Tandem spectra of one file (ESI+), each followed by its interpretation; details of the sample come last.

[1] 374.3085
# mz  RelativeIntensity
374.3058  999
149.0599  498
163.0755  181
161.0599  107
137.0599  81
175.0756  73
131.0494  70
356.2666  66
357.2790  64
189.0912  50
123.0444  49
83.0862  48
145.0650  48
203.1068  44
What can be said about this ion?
Ion formula probably C24H40NO2+. (p = 0.79). Retention 8.8 min.
Peak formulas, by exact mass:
- 374.3058 = C24H40NO2+ (precursor)
- 357.2790 = C24H37O2+ (loss of NH3)
- 203.1068 = C13H15O2+ (loss of C11H25N)
- 189.0912 = C12H13O2+ (loss of C12H27N)
- 175.0756 = C11H11O2+ (loss of C13H29N)
- 163.0755 = C10H11O2+
- 161.0599 = C10H9O2+
- 149.0599 = C9H9O2+
- 145.0650 = C10H9O+
- 137.0599 = C8H9O2+
- 131.0494 = C9H7O+
- 123.0444 = C7H7O2+
- 83.0862 = C6H11+

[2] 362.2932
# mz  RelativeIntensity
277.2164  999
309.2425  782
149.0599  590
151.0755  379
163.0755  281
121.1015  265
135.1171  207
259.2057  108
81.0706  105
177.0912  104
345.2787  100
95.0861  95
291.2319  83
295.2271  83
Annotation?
Fragments with one fitting formula: 135.1171 C10H15+, 121.1015 C9H13+, 95.0861 C7H11+, 81.0706 C6H9+. Formula: undetermined. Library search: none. Retention 8.8 min.

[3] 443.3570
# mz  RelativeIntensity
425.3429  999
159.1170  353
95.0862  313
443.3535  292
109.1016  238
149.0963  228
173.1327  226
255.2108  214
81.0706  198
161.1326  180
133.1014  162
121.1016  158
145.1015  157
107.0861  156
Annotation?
Fragments with one fitting formula: 173.1327 C13H17+, 161.1326 C12H17+, 159.1170 C12H15+, 149.0963 C10H13O+, 145.1015 C11H13+, 133.1014 C10H13+, 121.1016 C9H13+, 109.1016 C8H13+, 107.0861 C8H11+, 95.0862 C7H11+, 81.0706 C6H9+. Formula: undetermined. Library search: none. Retention 8.9 min.

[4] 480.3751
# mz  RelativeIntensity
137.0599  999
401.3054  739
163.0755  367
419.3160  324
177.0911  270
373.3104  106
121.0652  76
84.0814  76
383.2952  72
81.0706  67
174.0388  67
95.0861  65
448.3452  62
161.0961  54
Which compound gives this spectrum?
Fragments with one fitting formula: 121.0652 C8H9O+, 95.0861 C7H11+, 84.0814 C5H10N+, 81.0706 C6H9+. Formula: undetermined. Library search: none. Retention 8.9 min.

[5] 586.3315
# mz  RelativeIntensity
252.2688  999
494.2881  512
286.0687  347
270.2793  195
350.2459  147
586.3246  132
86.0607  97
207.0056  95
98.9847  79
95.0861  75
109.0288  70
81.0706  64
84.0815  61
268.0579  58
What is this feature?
Fragments with one fitting formula: 109.0288 C6H5O2+, 95.0861 C7H11+, 86.0607 C4H8NO+, 84.0815 C5H10N+, 81.0706 C6H9+. Formula: undetermined. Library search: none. Retention 8.9 min.

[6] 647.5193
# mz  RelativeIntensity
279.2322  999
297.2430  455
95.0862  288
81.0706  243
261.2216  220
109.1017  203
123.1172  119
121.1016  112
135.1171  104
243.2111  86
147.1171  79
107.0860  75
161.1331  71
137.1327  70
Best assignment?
Fragments with one fitting formula: 161.1331 C12H17+, 147.1171 C11H15+, 137.1327 C10H17+, 135.1171 C10H15+, 123.1172 C9H15+, 121.1016 C9H13+, 109.1017 C8H13+, 107.0860 C8H11+, 95.0862 C7H11+, 81.0706 C6H9+. Candidate ion formulas, none certain: C35H71N2O8+ 0.19. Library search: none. Retention 8.8 min.

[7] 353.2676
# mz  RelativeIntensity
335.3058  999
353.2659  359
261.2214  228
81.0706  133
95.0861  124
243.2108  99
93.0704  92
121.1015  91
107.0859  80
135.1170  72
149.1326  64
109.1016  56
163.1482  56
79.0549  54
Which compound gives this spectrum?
Likely formula C21H36O4 ([M+H]+, ion C21H37O4+). Retention 8.9 min.

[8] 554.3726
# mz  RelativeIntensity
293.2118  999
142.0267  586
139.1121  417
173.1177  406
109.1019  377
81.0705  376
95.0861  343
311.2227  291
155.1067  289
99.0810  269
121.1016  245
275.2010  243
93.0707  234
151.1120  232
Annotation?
Fragments with one fitting formula: 173.1177 C9H17O3+, 151.1120 C10H15O+, 139.1121 C9H15O+, 121.1016 C9H13+, 109.1019 C8H13+, 99.0810 C6H11O+, 95.0861 C7H11+, 93.0707 C7H9+, 81.0705 C6H9+. Formula: undetermined. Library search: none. Retention 8.8 min.

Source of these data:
Organism: Mus musculus
Mass spectrometer: Q Exactive
Preparation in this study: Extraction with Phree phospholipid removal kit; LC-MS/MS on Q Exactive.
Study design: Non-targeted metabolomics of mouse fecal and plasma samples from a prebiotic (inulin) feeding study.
Treatment: inulin prebiotic
Material: feces
Extract: Phree phospholipid removal kit
Study: Plasma and Fecal Samples
Keywords: metabolomics, plasma
Accession: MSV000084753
